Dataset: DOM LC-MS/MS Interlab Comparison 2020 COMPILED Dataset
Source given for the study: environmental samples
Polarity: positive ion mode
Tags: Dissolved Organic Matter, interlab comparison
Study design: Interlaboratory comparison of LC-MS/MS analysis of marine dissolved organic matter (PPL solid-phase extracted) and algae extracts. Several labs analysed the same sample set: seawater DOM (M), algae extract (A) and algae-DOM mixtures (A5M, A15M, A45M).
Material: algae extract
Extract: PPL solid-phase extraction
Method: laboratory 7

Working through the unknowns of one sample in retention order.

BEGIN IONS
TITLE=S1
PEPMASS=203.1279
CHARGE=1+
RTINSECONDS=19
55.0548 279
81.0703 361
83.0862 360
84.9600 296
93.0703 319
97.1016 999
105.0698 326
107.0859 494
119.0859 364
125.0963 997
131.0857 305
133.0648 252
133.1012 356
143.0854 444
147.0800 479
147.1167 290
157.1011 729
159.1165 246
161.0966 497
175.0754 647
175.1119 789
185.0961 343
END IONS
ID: Ion C10H19O4+, likely [M+H]+ of C10H18O4; structure open.

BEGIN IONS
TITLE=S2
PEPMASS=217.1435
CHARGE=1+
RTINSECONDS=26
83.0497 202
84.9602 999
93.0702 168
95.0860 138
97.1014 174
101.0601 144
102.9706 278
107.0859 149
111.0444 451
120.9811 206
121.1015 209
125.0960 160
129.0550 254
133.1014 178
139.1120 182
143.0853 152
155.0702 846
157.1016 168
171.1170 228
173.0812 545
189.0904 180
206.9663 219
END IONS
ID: Ion C11H21O4+, likely [M+H]+ of C11H20O4; structure open. Estimated probability 0.76.

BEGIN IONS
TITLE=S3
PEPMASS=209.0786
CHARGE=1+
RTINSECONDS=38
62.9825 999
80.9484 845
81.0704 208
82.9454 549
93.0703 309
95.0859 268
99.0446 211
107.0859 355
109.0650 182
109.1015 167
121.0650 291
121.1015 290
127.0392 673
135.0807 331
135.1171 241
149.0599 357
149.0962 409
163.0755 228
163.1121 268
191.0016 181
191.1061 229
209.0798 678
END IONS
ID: Fragments with one fitting formula: 127.0392 C6H7O3+, 107.0859 C8H11+, 99.0446 C5H7O2+, 95.0859 C7H11+, 93.0703 C7H9+.

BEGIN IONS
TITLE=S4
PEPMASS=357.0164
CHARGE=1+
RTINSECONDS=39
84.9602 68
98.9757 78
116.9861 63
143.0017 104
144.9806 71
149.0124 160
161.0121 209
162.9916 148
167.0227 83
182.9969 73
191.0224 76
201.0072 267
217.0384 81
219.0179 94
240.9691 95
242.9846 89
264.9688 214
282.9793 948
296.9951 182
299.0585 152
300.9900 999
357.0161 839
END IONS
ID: Neutral losses: C2H4O2 to 296.9951.

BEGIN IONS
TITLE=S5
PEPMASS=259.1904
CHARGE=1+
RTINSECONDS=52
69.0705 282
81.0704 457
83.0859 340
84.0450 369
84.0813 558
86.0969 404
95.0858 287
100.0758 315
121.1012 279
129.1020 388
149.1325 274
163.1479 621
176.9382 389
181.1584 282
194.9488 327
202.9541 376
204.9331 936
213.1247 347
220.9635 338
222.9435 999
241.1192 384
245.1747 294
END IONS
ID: Fragments with one fitting formula: 95.0858 C7H11+, 86.0969 C5H12N+, 84.0813 C5H10N+, 83.0859 C6H11+, 81.0704 C6H9+. Possible markers: 86.0969 (leucine or isoleucine immonium), 84.0813 (lysine or pipecolate immonium).

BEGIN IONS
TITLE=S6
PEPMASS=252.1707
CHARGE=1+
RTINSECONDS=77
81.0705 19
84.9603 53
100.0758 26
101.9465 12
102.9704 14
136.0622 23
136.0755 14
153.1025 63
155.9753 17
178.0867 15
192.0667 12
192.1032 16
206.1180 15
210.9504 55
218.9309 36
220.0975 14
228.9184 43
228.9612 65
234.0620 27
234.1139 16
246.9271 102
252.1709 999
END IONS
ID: Fragments with one fitting formula: 153.1025 C8H13N2O+, 100.0758 C5H10NO+, 81.0705 C6H9+.

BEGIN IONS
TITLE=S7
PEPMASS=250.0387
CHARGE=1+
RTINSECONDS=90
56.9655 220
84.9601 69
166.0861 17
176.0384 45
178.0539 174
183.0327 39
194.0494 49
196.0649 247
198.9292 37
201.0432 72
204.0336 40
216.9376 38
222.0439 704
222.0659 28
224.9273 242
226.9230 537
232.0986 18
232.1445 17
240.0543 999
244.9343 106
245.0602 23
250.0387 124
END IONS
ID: Likely calcium adduct ion: CaC10H12NO4+. Estimated probability 0.94.

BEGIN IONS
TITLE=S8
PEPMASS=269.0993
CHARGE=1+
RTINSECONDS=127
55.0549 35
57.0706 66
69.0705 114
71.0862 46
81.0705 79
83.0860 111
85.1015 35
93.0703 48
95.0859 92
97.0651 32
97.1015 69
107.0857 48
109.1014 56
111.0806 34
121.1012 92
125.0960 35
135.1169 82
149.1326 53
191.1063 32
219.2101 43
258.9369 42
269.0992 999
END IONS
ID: [M+H]+ of C17H16OS; a weak lead is 2,4-Diethyl-thioxanthen-9-one, CCc1cc(CC)c2sc3ccccc3c(=O)c2c1 or something close to it. This spectrum alone may not be enough to confirm it. Estimated probability 0.51.
Candidates for C17H16OS [M+H]+, with the chance of each: 2,4-Diethyl-thioxanthen-9-one, CCc1cc(CC)c2sc3ccccc3c(=O)c2c1: 0.26 | not listed: 0.74

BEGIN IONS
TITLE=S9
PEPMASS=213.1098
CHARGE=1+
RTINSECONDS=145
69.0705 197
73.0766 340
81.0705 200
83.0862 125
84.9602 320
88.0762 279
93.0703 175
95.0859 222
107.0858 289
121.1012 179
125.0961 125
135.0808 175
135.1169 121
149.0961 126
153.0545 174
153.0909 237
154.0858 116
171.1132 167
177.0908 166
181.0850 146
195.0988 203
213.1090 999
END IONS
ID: Neutral losses: H2O to 195.0988, CH4O to 181.0850. Fragments with one fitting formula: 171.1132 C8H15N2O2+, 88.0762 C4H10NO+, 83.0862 C6H11+, 73.0766 C3H9N2+, 69.0705 C5H9+.

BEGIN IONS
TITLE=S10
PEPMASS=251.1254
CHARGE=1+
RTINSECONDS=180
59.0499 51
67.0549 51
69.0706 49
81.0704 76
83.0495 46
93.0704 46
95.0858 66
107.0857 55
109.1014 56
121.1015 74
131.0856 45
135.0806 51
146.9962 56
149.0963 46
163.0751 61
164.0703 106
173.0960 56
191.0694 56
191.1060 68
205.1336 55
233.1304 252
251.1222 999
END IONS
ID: Fragments with one fitting formula: 121.1015 C9H13+, 109.1014 C8H13+, 107.0857 C8H11+, 95.0858 C7H11+, 81.0704 C6H9+.

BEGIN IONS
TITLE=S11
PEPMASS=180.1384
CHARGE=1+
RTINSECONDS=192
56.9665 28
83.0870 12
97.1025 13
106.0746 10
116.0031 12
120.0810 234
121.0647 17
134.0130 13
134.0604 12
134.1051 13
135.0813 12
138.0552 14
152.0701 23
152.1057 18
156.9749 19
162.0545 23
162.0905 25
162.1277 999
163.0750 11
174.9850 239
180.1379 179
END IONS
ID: Neutral losses: H2O to 162.1277. Ion formula C11H18NO+; adduct and structure open. A better scan would help confirm this. Estimated probability 0.97.

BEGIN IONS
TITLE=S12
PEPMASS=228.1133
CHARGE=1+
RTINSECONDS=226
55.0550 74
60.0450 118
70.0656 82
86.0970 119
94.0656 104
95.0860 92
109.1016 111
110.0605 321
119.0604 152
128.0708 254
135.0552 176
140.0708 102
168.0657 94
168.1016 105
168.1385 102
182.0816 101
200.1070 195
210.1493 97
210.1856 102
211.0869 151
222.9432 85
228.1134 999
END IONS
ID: Neutral losses: NH3 to 211.0869. Ion C13H14N3O+, likely [M+H]+ of C13H13N3O; structure open.

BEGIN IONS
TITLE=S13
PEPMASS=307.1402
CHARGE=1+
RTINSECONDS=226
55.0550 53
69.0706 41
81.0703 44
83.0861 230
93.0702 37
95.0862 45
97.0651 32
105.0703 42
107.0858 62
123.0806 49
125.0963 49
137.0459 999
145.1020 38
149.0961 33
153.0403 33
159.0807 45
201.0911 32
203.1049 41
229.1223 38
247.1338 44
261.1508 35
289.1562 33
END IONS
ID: Fragments with one fitting formula: 137.0459 C5H5N4O+, 107.0858 C8H11+, 83.0861 C6H11+. Formula candidates: C14H19N4O4+ 0.54. The first would be C14H18N4O4 as [M+H]+.

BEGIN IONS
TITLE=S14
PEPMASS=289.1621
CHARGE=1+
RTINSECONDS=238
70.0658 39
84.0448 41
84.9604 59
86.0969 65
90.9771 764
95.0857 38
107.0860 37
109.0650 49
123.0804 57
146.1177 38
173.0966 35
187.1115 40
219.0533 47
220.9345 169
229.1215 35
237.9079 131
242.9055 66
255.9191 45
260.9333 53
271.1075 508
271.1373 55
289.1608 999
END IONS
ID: Fragments with one fitting formula: 123.0804 C8H11O+, 109.0650 C7H9O+, 86.0969 C5H12N+, 84.0448 C4H6NO+, 70.0658 C4H8N+.

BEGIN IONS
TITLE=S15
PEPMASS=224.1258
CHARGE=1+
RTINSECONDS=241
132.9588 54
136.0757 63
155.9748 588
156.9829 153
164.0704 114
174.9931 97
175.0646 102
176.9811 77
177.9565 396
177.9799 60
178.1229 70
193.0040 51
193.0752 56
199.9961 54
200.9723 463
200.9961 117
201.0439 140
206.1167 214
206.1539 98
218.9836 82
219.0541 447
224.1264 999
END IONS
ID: Neutral losses: H2O to 206.1167. Best ion formula, uncertain: C10H19NNaO3+. Another ion of the same compound would help confirm this. Much of the strong signal is not assigned to this ion.

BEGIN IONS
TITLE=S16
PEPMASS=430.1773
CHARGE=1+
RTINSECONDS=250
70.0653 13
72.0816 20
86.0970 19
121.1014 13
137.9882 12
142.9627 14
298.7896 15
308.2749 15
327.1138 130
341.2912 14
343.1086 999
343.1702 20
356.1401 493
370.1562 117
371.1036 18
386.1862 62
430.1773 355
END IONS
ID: Neutral losses: C2H4O2 to 370.1562. Best ion formula, uncertain: C20H29N3NaO4S+. Another ion of the same compound would help confirm this. Estimated probability 0.78.

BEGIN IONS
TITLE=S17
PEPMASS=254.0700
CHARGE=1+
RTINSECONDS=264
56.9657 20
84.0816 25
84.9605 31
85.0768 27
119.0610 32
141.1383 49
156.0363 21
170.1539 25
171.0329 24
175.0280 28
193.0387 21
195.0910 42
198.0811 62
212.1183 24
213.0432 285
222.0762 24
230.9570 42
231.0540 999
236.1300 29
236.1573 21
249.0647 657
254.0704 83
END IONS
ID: Likely metal adduct ion. Estimated probability 0.73.

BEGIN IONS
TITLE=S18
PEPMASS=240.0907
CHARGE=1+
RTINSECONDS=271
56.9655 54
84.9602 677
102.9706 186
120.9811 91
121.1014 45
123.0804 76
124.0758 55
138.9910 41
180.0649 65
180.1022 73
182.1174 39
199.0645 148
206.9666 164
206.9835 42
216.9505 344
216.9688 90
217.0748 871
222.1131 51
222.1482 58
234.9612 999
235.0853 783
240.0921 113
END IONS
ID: Fragments with one fitting formula: 124.0758 C7H10NO+, 123.0804 C8H11O+.

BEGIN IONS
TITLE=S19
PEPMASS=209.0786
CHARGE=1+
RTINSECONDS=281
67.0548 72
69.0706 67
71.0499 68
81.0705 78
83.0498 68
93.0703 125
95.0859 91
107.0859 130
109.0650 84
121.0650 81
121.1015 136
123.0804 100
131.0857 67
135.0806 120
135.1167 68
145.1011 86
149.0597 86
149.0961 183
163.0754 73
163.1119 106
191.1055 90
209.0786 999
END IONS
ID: Ion C9H14NaO4+, likely [M+Na]+ of C9H14O4; structure open. Another ion of the same compound would help confirm this. Estimated probability 0.82.

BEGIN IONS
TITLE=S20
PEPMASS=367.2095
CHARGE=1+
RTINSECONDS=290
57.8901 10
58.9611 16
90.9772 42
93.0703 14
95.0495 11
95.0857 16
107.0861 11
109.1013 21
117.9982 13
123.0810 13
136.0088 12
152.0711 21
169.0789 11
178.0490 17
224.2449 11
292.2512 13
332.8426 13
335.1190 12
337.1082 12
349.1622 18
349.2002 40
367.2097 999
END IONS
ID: Neutral losses: H2O to 349.2002. Best ion formula, uncertain: C18H32NaO6+. This spectrum alone may not be enough to confirm it.

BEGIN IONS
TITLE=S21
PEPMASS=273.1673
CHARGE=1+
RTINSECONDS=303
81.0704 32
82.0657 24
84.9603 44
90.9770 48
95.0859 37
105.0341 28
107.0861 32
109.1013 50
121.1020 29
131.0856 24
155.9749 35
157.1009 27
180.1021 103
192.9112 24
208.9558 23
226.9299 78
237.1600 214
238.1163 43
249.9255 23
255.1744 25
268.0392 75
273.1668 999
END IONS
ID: Ion formula C12H26NaO5+; adduct and structure open. Another ion of the same compound would help confirm this.

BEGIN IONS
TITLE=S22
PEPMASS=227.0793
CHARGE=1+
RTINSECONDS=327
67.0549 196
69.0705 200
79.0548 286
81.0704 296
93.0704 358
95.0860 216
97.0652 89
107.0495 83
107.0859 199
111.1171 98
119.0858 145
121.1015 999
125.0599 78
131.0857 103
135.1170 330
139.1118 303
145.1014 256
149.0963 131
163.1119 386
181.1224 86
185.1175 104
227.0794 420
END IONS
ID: Fragments with one fitting formula: 95.0860 C7H11+, 93.0704 C7H9+, 81.0704 C6H9+, 79.0548 C6H7+, 69.0705 C5H9+.
